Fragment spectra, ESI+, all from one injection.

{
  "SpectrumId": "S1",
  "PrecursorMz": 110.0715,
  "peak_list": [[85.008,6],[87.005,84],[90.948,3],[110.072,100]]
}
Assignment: Best ion formula, uncertain: C5H8N3+. The call may need more than this one scan. Retention 8.2 min.

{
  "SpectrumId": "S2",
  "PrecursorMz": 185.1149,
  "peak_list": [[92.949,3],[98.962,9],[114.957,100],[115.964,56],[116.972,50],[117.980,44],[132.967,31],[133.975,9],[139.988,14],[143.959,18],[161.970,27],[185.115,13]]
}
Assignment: Likely inorganic or metal-containing ion. (p = 0.80). Retention 8.3 min.

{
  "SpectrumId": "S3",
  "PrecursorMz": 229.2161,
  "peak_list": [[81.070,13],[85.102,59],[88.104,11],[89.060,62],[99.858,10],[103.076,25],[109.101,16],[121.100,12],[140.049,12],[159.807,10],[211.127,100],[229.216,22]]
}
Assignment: Likely formula C14H28O2 ([M+H]+, ion C14H29O2+). Class: Fatty Acyls. (p = 0.98). Retention 8.3 min.
Peaks: 81.070 = C6H9+ | 85.102 = C6H13+ | 103.076 = C5H11O2+ | 109.101 = C8H13+ | 229.216 = precursor
Ranked candidates for C14H28O2 [M+H]+: Ethyl dodecanoate, CCCCCCCCCCCC(=O)OCC, p=46% | 7,11-dimethyldodecanoic acid, CC(C)CCCC(C)CCCCCC(=O)O, p=7% | Dodecyl acetate, CCCCCCCCCCCCOC(C)=O, p=7% | Myristic acid, CCCCCCCCCCCCCC(=O)O, p=5% | other, p=35%

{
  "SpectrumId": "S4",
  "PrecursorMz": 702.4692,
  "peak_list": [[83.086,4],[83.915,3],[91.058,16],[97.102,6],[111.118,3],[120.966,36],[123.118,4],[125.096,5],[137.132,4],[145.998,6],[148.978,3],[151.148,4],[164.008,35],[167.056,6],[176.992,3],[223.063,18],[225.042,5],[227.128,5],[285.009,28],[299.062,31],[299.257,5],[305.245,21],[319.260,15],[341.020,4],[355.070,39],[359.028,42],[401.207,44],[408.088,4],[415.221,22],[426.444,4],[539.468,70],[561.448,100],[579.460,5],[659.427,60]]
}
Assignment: Likely formula C35H70NO9P ([M+Na]+, ion C35H70NNaO9P+). Class: Glycerophospholipids. (p = 0.80). Retention 8.4 min.
Peaks: 83.086 = C6H11+ | 97.102 = C7H13+ | 125.096 = C8H13O+ | 145.998 = C2H6NNaO3P+ | 151.148 = C11H19+ | 164.008 = C2H8NNaO4P+ | 167.056 = C5H11O6+ | 227.128 = C12H19O4+ | 305.245 = C18H34NaO2+ | 319.260 = C19H36NaO2+ | 401.207 = C18H35NaO6P+ | 539.468 = C33H63O5+ | 561.448 = C33H62NaO5+ | 579.460 = C33H64NaO6+ | 659.427 = C33H65NaO9P+ (C2H5N lost)

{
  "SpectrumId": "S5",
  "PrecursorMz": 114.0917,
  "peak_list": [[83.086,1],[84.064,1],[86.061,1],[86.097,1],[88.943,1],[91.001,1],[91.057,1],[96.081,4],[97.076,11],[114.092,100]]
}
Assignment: Best ion formula, uncertain: C6H12NO+. This scan alone may not settle the call. Retention 8.6 min.

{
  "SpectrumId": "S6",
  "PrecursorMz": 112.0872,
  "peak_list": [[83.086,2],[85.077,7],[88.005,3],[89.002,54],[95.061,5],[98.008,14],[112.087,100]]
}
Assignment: Likely formula C5H9N3 ([M+H]+, ion C5H10N3+). Retention 8.4 min.

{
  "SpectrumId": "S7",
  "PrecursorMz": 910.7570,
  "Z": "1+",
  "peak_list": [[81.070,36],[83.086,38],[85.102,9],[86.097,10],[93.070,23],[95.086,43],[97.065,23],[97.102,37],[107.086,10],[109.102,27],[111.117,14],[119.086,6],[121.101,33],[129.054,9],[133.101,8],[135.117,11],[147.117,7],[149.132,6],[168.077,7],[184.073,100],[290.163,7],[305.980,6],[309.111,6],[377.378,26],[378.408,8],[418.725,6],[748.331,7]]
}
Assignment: By mass alone: 168.077 C7H10N3O2+, 147.117 C11H15+, 135.117 C10H15+, 133.101 C10H13+, 121.101 C9H13+, 119.086 C9H11+, 111.117 C8H15+, 109.102 C8H13+, 107.086 C8H11+, 97.102 C7H13+, 97.065 C6H9O+, 95.086 C7H11+, 93.070 C7H9+, 85.102 C6H13+, 83.086 C6H11+, 81.070 C6H9+. Retention 8.3 min.

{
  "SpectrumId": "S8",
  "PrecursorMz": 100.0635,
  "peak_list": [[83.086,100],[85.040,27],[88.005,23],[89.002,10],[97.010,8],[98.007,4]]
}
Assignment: By mass alone: 85.040 C3H5N2O+. Retention 8.5 min.

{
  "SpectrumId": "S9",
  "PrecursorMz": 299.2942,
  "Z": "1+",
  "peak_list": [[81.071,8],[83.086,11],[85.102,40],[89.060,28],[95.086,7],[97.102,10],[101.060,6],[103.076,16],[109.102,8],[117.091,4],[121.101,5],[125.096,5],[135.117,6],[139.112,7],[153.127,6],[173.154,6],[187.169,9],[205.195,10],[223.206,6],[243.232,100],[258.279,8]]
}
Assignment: Tentatively the lipid FA 15:0 ester of butanol (C19H38O2, [M+H]+). (p = 0.51). Retention 8.5 min.
Peaks: 81.071 = C6H9+ | 83.086 = C6H11+ | 85.102 = C6H13+ | 95.086 = C7H11+ | 97.102 = C7H13+ | 101.060 = C5H9O2+ | 103.076 = C5H11O2+ | 109.102 = C8H13+ | 117.091 = C6H13O2+ | 121.101 = C9H13+ | 125.096 = C8H13O+ | 135.117 = C10H15+ | 139.112 = C9H15O+ | 153.127 = C10H17O+ | 173.154 = C10H21O2+ | 187.169 = C11H23O2+ | 243.232 = C15H31O2+ (C4H8 lost)

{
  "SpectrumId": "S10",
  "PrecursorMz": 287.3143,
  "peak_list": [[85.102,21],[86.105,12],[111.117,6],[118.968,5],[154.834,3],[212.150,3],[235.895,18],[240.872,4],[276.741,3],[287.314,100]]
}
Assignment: By mass alone: 85.102 C6H13+. Retention 8.2 min.

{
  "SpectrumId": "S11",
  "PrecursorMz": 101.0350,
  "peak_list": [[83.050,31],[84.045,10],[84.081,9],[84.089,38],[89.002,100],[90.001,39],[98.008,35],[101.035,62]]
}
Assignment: No confident match or formula. Retention 8.4 min.

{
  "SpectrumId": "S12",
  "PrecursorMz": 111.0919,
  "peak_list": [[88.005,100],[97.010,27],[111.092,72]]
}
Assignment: Best ion formula, uncertain: C6H11N2+. Much of the strong signal is not assigned to this ion. Retention 8.4 min.

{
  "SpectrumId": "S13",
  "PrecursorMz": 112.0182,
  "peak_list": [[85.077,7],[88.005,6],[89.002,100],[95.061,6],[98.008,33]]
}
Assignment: Unknown. Retention 8.4 min.

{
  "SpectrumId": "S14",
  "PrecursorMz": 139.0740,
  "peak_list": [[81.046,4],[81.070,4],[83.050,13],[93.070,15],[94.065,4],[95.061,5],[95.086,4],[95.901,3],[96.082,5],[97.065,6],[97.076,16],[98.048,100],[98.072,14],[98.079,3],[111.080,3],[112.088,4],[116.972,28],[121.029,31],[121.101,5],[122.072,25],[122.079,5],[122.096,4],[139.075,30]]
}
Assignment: By mass alone: 122.072 C6H8N3+, 98.072 C4H8N3+, 97.076 C5H9N2+, 97.065 C6H9O+, 95.061 C5H7N2+, 93.070 C7H9+, 83.050 C5H7O+. Retention 8.6 min.

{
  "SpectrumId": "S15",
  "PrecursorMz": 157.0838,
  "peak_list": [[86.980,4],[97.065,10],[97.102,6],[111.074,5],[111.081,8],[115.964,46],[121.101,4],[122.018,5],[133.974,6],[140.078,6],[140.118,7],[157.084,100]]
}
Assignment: Unknown. Retention 8.6 min.

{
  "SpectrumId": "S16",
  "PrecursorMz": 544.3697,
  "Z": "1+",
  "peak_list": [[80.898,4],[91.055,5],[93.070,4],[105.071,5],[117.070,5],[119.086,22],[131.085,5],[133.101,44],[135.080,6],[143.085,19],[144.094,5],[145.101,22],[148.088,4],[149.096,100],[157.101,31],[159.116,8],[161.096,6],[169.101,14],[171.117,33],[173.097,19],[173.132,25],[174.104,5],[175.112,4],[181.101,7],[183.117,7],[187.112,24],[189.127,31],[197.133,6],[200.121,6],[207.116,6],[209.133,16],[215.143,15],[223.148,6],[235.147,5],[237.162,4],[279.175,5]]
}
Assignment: By mass alone: 171.117 C13H15+, 169.101 C13H13+, 157.101 C12H13+, 149.096 C10H13O+, 145.101 C11H13+, 143.085 C11H11+, 135.080 C9H11O+, 133.101 C10H13+, 131.085 C10H11+, 119.086 C9H11+, 105.071 C8H9+. Retention 8.6 min.

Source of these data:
Source: Streptomyces albus
Instrument: Q Exactive
Preparation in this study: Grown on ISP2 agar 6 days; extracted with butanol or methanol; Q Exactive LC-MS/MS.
Study design: Streptomyces albus J1074 was grown on ISP2 agar for 6 days and extracted with butanol and methanol. An uninoculated ISP2 agar extract serves as the medium blank for metabolite profiling.
Sample: strain: J1074; time: 6 days; medium: ISP2 agar
Study: Streptomyces albus J1074
Accession: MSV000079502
